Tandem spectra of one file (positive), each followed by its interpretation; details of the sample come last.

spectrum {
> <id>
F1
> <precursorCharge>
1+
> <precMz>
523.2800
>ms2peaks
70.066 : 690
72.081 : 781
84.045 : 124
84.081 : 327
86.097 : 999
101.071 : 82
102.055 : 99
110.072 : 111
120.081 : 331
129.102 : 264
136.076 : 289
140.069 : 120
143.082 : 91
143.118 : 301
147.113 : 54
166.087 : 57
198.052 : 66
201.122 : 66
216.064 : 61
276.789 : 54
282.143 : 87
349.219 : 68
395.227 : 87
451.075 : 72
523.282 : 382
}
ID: By mass alone: 120.081 C8H10N+, 102.055 C4H8NO2+, 101.071 C4H9N2O+, 86.097 C5H12N+, 84.081 C5H10N+, 84.045 C4H6NO+, 72.081 C4H10N+, 70.066 C4H8N+. Commonly read as 120.081 (phenylalanine immonium), 86.097 (leucine or isoleucine immonium), 84.081 (lysine or pipecolate immonium), though other structures fit. Elutes at 114 s.

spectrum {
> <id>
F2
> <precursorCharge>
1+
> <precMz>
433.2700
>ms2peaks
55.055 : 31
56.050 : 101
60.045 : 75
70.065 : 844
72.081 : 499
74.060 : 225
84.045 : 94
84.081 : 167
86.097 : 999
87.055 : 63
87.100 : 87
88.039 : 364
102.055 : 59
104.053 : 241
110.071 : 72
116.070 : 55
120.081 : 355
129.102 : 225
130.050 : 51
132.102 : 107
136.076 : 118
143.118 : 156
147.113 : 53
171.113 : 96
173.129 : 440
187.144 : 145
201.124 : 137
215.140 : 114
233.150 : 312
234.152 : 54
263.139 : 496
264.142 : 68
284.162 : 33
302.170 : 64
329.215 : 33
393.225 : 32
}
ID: Tentative formulas, best first: C24H37N2O5+ 0.77. The first would be C24H36N2O5 as [M+H]+. If C24H37N2O5+: assigned ions: 263.139 C14H19N2O3+, 233.150 C10H21N2O4+, 215.140 C10H19N2O3+, 201.124 C9H17N2O3+, 187.144 C9H19N2O2+, 173.129 C8H17N2O2+, 171.113 C8H15N2O2+, 147.113 C6H15N2O2+, 143.118 C7H15N2O+, 136.076 C8H10NO+, 132.102 C6H14NO2+, 130.050 C5H8NO3+, 129.102 C6H13N2O+, 120.081 C8H10N+, 116.070 C5H10NO2+, 102.055 C4H8NO2+, 88.039 C3H6NO2+, 87.055 C3H7N2O+, 86.097 C5H12N+, 84.081 C5H10N+, 84.045 C4H6NO+, 74.060 C3H8NO+, 72.081 C4H10N+, 70.065 C4H8N+, 60.045 C2H6NO+, 56.050 C3H6N+. Elutes at 142 s.

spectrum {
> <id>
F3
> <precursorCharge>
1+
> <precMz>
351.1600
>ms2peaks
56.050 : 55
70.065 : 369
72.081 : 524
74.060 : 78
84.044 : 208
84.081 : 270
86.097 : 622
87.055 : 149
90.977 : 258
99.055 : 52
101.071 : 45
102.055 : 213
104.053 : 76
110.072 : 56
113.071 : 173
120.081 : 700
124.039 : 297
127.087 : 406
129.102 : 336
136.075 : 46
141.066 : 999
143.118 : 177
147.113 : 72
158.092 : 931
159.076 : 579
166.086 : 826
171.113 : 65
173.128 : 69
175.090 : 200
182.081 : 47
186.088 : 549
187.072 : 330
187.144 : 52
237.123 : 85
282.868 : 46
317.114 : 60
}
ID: By mass alone: 159.076 C6H11N2O3+, 147.113 C6H15N2O2+, 141.066 C6H9N2O2+, 120.081 C8H10N+, 113.071 C5H9N2O+, 102.055 C4H8NO2+, 99.055 C4H7N2O+, 87.055 C3H7N2O+, 86.097 C5H12N+, 84.081 C5H10N+, 84.044 C4H6NO+, 74.060 C3H8NO+, 72.081 C4H10N+, 70.065 C4H8N+, 56.050 C3H6N+. Commonly read as 120.081 (phenylalanine immonium), 86.097 (leucine or isoleucine immonium), 84.081 (lysine or pipecolate immonium), though other structures fit. Elutes at 85 s.

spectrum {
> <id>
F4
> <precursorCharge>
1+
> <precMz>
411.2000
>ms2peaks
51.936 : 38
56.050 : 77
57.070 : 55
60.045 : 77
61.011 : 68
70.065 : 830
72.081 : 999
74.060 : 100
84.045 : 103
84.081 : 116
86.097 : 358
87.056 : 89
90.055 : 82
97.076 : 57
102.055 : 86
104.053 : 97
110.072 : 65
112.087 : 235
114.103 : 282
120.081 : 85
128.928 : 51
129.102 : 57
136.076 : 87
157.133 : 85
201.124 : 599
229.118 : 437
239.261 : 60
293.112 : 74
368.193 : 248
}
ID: Losses from the precursor: HNCO to 368.193. By mass alone: 120.081 C8H10N+, 112.087 C5H10N3+, 102.055 C4H8NO2+, 97.076 C5H9N2+, 90.055 C3H8NO2+, 87.056 C3H7N2O+, 86.097 C5H12N+, 84.081 C5H10N+, 84.045 C4H6NO+, 74.060 C3H8NO+, 72.081 C4H10N+, 70.065 C4H8N+, 60.045 C2H6NO+, 57.070 C4H9+, 56.050 C3H6N+. Commonly read as 86.097 (leucine or isoleucine immonium), 70.065 (proline immonium), though other structures fit. Elutes at 85 s.

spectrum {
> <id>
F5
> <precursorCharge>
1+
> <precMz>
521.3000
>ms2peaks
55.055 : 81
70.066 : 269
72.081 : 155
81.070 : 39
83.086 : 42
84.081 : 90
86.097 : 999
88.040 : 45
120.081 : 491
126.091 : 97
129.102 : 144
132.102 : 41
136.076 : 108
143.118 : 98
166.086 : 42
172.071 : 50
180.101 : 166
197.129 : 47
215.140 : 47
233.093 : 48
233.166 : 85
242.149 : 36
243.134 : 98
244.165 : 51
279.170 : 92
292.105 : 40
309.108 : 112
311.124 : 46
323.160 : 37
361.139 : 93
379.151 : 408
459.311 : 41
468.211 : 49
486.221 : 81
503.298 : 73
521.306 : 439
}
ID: By mass alone: 120.081 C8H10N+, 86.097 C5H12N+, 84.081 C5H10N+, 72.081 C4H10N+, 70.066 C4H8N+, 55.055 C4H7+. Commonly read as 120.081 (phenylalanine immonium), 86.097 (leucine or isoleucine immonium), 70.066 (proline immonium), though other structures fit. Elutes at 176 s.

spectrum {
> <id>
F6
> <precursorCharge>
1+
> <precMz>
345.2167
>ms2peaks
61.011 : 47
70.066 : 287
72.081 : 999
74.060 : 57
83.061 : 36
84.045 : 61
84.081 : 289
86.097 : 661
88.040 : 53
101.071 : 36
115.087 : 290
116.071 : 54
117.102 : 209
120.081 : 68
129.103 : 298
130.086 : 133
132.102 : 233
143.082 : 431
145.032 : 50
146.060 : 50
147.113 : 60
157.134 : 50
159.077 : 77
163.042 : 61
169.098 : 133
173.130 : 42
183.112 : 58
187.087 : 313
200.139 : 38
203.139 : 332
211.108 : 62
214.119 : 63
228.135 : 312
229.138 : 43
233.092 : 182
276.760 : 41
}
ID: Tentative formulas, best first: C20H29N2O3+ 0.56. The first would be C20H28N2O3 as [M+H]+. If C20H29N2O3+: assigned ions: 233.092 C12H13N2O3+, 211.108 C10H15N2O3+, 203.139 C9H19N2O3+, 187.087 C11H11N2O+, 183.112 C9H15N2O2+, 173.130 C8H17N2O2+, 169.098 C8H13N2O2+, 159.077 C6H11N2O3+, 157.134 C8H17N2O+, 147.113 C6H15N2O2+, 146.060 C9H8NO+, 143.082 C6H11N2O2+, 132.102 C6H14NO2+, 130.086 C6H12NO2+, 129.103 C6H13N2O+, 120.081 C8H10N+, 117.102 C5H13N2O+, 116.071 C5H10NO2+, 115.087 C5H11N2O+, 88.040 C3H6NO2+, 86.097 C5H12N+, 84.081 C5H10N+, 84.045 C4H6NO+, 74.060 C3H8NO+, 72.081 C4H10N+, 70.066 C4H8N+. Elutes at 79 s.

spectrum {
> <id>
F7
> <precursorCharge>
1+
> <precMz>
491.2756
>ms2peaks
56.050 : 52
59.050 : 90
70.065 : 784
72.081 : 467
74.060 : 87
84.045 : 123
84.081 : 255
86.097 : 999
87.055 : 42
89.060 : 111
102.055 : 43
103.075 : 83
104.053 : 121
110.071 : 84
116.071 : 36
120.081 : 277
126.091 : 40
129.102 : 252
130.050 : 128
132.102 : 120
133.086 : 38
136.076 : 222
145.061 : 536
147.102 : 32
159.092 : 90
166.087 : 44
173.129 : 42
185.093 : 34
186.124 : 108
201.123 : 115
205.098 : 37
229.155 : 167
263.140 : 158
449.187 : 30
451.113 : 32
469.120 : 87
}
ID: By mass alone: 159.092 C10H11N2+, 145.061 C5H9N2O3+, 130.050 C5H8NO3+, 120.081 C8H10N+, 110.071 C5H8N3+, 89.060 C4H9O2+, 86.097 C5H12N+, 84.081 C5H10N+, 84.045 C4H6NO+, 74.060 C3H8NO+, 72.081 C4H10N+, 70.065 C4H8N+, 59.050 C3H7O+, 56.050 C3H6N+. Commonly read as 120.081 (phenylalanine immonium), 86.097 (leucine or isoleucine immonium), 84.081 (lysine or pipecolate immonium), though other structures fit. Tentative formulas, best first: C26H39N2O7+ 0.27. Elutes at 153 s.

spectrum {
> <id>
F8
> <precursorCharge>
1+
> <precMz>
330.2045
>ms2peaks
55.055 : 36
56.050 : 74 <C3H6N+>
60.045 : 169 <C2H6NO+>
70.065 : 778 <C4H8N+>
71.069 : 33
72.081 : 544 <C4H10N+>
74.060 : 168 <C3H8NO+>
84.045 : 103 <C4H6NO+>
84.081 : 431 <C5H10N+>
85.065 : 39
86.097 : 999 <C5H12N+>
87.056 : 71 <C3H7N2O+>
87.100 : 36
88.039 : 43 <C3H6NO2+>
98.984 : 125
101.070 : 48 <C4H9N2O+>
104.053 : 68
110.071 : 85 <C5H8N3+>
116.071 : 195 <C5H10NO2+>
120.081 : 70 <C8H10N+>
129.102 : 314 <C6H13N2O+>
130.086 : 149 <C6H12NO2+>
132.102 : 32
136.076 : 32
147.113 : 101 <C6H15N2O2+>
157.133 : 227 <C8H17N2O+>
159.102 : 567 <C8H15O3+>
171.113 : 159 <C8H15N2O2+>
173.128 : 67 <C8H17N2O2+>
175.119 : 34
187.144 : 183 <C9H19N2O2+>
193.169 : 31
199.108 : 104 <C9H15N2O3+>
215.140 : 71 <C10H19N2O3+>
229.155 : 363 <C11H21N2O3+>
330.201 : 114 <C15H28N3O5+ (precursor)>
}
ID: Likely formula C15H27N3O5 ([M+H]+, ion C15H28N3O5+). This scan alone may not settle the call. Elutes at 92 s.
Possible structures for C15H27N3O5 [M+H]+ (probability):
  Thr-Ile-Pro, CCC(C)C(NC(=O)C(N)C(C)O)C(=O)N1CCCC1C(=O)O, p=12%
  Thr-Leu-Pro, CC(C)CC(NC(=O)C(N)C(C)O)C(=O)N1CCCC1C(=O)O, p=7%
  not listed, p=81%

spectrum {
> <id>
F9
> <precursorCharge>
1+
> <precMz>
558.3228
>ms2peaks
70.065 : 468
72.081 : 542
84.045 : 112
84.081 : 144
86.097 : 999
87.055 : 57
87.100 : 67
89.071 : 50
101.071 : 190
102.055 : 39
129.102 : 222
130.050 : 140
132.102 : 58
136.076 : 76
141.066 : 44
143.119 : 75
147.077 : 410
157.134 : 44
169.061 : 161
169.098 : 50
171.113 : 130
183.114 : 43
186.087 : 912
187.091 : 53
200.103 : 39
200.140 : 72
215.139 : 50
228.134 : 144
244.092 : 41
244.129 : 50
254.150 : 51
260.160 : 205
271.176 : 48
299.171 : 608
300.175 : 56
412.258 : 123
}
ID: By mass alone: 147.077 C5H11N2O3+, 143.119 C7H15N2O+, 132.102 C6H14NO2+, 130.050 C5H8NO3+, 101.071 C4H9N2O+, 87.055 C3H7N2O+, 86.097 C5H12N+, 84.081 C5H10N+, 84.045 C4H6NO+, 72.081 C4H10N+, 70.065 C4H8N+. Commonly read as 86.097 (leucine or isoleucine immonium), 70.065 (proline immonium), though other structures fit. Elutes at 118 s.

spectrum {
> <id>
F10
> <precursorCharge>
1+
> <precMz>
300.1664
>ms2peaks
56.050 : 103 <C3H6N+>
60.045 : 42 <C2H6NO+>
70.065 : 855 <C4H8N+>
72.081 : 670 <C4H10N+>
74.060 : 80 <C3H8NO+>
84.045 : 232 <C4H6NO+>
84.081 : 962 <C5H10N+>
86.097 : 787 <C5H12N+>
87.056 : 47 <C3H7N2O+>
88.039 : 79 <C3H6NO2+>
97.028 : 87 <C5H5O2+>
101.071 : 82 <C4H9N2O+>
101.107 : 46 <C5H13N2+>
102.055 : 85 <C4H8NO2+>
110.072 : 245 <C5H8N3+>
112.087 : 159 <C5H10N3+>
115.037 : 126
115.087 : 310 <C5H11N2O+>
116.071 : 367 <C5H10NO2+>
129.102 : 451 <C6H13N2O+>
130.086 : 231 <C6H12NO2+>
136.062 : 395 <C5H6N5+>
136.075 : 88 <C8H10NO+>
143.081 : 141 <C6H11N2O2+>
147.113 : 143 <C6H15N2O2+>
156.077 : 47 <C6H10N3O2+>
158.093 : 81 <C6H12N3O2+>
167.081 : 84 <C8H11N2O2+>
169.036 : 177 <C5H5N4O3+>
169.059 : 43
175.119 : 126 <C6H15N4O2+>
185.104 : 346 <C7H13N4O2+>
203.114 : 244 <C7H15N4O3+>
241.118 : 141 <C11H17N2O4+>
255.146 : 173 <C11H19N4O3+>
300.165 : 999 <C12H22N5O4+ (precursor)>
}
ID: Best ion formula, uncertain: C12H22N5O4+. Elutes at 27 s.

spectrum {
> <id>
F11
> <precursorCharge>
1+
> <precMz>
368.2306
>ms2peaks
70.065 : 96 <C4H8N+>
72.081 : 176 <C4H10N+>
74.060 : 79 <C3H8NO+>
84.044 : 24
84.081 : 111 <C5H10N+>
86.097 : 111 <C5H12N+>
90.977 : 20
93.045 : 21
104.053 : 33
110.071 : 999 <C5H8N3+>
111.075 : 26
120.081 : 37
129.102 : 69 <C6H13N2O+>
130.050 : 20
130.087 : 20
136.076 : 69 <C8H10NO+>
138.066 : 100 <C6H8N3O+>
141.066 : 30
159.076 : 24
164.118 : 235 <C9H14N3+>
166.086 : 40
192.114 : 61 <C10H14N3O+>
209.140 : 690 <C10H17N4O+>
210.143 : 81
231.170 : 31
237.135 : 511 <C11H17N4O2+>
238.137 : 37
325.150 : 26
351.165 : 35
357.161 : 21
368.230 : 162 <C17H30N5O4+ (precursor)>
}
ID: Likely formula C17H29N5O4 ([M+H]+, ion C17H30N5O4+). Elutes at 41 s.
Possible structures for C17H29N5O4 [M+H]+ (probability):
  CCC(C)C(NC(=O)C(NC(=O)C(N)Cc1cnc[nH]1)C(C)C)C(=O)O, p=17%
  CC(C)CC(NC(=O)C(NC(=O)C(N)Cc1cnc[nH]1)C(C)C)C(=O)O, p=6%
  not listed, p=77%

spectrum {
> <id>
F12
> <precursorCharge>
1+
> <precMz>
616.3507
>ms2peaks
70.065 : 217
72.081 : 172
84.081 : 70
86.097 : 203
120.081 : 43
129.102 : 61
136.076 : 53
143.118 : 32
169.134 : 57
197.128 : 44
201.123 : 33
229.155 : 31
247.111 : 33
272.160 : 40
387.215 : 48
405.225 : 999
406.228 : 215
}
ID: By mass alone: 86.097 C5H12N+, 84.081 C5H10N+, 72.081 C4H10N+, 70.065 C4H8N+. Commonly read as 86.097 (leucine or isoleucine immonium), 70.065 (proline immonium), though other structures fit. Elutes at 154 s.

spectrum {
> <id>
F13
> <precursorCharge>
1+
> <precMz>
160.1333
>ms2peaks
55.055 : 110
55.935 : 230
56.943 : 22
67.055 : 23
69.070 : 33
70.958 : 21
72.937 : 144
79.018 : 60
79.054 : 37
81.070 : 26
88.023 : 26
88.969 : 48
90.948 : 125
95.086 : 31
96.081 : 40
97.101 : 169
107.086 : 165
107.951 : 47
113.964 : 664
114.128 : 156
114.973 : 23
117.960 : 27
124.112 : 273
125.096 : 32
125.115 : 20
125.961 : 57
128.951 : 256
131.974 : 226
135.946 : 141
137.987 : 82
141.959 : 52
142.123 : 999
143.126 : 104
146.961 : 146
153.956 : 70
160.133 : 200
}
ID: Losses from the precursor: H2O to 142.123, 2 H2O to 124.112, CH2O2 to 114.128. By mass alone: 114.128 C7H16N+, 97.101 C7H13+, 55.055 C4H7+. Elutes at 49 s.

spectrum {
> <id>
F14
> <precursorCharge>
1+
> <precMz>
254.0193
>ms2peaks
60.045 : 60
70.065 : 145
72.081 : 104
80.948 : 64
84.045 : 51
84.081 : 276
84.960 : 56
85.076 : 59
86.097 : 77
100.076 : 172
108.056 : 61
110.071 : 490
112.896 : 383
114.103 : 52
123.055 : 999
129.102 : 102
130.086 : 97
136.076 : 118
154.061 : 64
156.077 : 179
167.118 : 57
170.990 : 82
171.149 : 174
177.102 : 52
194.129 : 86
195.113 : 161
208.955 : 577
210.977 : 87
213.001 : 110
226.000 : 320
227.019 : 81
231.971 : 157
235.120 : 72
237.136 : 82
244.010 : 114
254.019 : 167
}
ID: By mass alone: 60.045 C2H6NO+. Elutes at 17 s.

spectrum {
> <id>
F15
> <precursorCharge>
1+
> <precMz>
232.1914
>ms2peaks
55.055 : 236 <C4H7+>
56.965 : 110
69.070 : 110 <C5H9+>
72.081 : 832 <C4H10N+>
74.060 : 84 <C3H8NO+>
83.086 : 216 <C6H11+>
84.081 : 324 <C5H10N+>
84.960 : 117
86.060 : 189 <C4H8NO+>
86.097 : 522 <C5H12N+>
88.076 : 472 <C4H10NO+>
95.086 : 118 <C7H11+>
101.060 : 206 <C5H9O2+>
105.070 : 96 <C8H9+>
107.086 : 202 <C8H11+>
111.044 : 107 <C6H7O2+>
112.075 : 233 <C6H10NO+>
114.128 : 88 <C7H16N+>
119.085 : 83 <C9H11+>
120.081 : 273 <C8H10N+>
126.092 : 211 <C7H12NO+>
129.054 : 96
131.086 : 109
133.102 : 104 <C10H13+>
135.117 : 86 <C10H15+>
149.096 : 118
151.112 : 89 <C10H15O+>
167.107 : 112
177.091 : 184
186.112 : 418
187.113 : 118
187.148 : 97
196.170 : 114 <C12H22NO+>
213.043 : 111
214.180 : 392 <C12H24NO2+>
232.191 : 999 <C12H26NO3+ (precursor)>
}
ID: Likely formula C12H25NO3 ([M+H]+, ion C12H26NO3+). Elutes at 135 s.

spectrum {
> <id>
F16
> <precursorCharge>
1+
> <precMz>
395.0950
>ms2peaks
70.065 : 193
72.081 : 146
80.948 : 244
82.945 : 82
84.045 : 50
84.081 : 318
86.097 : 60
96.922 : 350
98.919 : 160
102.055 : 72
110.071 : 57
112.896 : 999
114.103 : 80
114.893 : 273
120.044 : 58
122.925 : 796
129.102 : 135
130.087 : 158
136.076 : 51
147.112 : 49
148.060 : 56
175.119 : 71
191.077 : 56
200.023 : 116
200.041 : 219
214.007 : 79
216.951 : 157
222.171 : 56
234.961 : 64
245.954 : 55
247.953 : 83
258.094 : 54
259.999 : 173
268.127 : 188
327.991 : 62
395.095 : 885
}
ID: By mass alone: 130.087 C6H12NO2+, 102.055 C4H8NO2+, 86.097 C5H12N+, 84.081 C5H10N+, 72.081 C4H10N+, 70.065 C4H8N+. Commonly read as 84.081 (lysine or pipecolate immonium), 70.065 (proline immonium), though other structures fit. Elutes at 17 s.

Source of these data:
Source: Rattus norvegicus
MS platform: Q Exactive
Material: feces
Study: ONR RatStudy
Keywords: Sleep Deprivation
Repository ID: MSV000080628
